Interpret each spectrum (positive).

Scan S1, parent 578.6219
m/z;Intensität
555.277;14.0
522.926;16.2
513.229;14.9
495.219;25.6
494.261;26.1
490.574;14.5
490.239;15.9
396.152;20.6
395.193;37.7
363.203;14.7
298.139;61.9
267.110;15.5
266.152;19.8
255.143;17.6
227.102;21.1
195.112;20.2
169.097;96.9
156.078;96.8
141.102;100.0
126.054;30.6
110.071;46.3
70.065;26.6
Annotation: Fragments with one fitting formula: 169.097 C8H13N2O2+, 141.102 C7H13N2O+, 110.071 C5H8N3+, 70.065 C4H8N+. Commonly read as 110.071 (histidine immonium), 70.065 (proline immonium), though other structures fit. Eluted at 3.5 min.

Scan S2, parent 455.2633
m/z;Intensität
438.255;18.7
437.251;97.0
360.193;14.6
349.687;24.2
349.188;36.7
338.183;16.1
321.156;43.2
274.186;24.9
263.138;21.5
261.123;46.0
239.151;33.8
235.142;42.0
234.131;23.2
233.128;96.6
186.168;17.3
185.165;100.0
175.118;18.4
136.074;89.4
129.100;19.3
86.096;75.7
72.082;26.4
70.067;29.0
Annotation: Losses from the precursor: H2O to 437.251. Fragments with one fitting formula: 86.096 C5H12N+. Commonly read as 86.096 (leucine or isoleucine immonium), though other structures fit. Eluted at 3.8 min.

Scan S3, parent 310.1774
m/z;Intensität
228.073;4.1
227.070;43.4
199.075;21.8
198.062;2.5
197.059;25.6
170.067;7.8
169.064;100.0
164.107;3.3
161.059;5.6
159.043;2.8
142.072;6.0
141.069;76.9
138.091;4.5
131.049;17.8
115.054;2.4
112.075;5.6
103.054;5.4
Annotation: Best ion formula, uncertain: C18H25NNaO2+. Another ion of the same compound would help confirm this. Estimated probability 0.52. Eluted at 6.5 min.
Peak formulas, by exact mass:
  m/z 199.075 C13H11O2+
  m/z 169.064 C12H9O+
  m/z 161.059 C10H9O2+
  m/z 141.069 C11H9+
  m/z 138.091 C8H12NO+
  m/z 131.049 C9H7O+
  m/z 112.075 C6H10NO+
  m/z 103.054 C8H7+

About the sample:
Source given for the study: food metagenome
Mass spectrometer: maXis
Extract: ethanol
Material: food and beverage
Method: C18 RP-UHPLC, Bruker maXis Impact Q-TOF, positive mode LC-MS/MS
Dataset: Global Foodomics dataset 3500
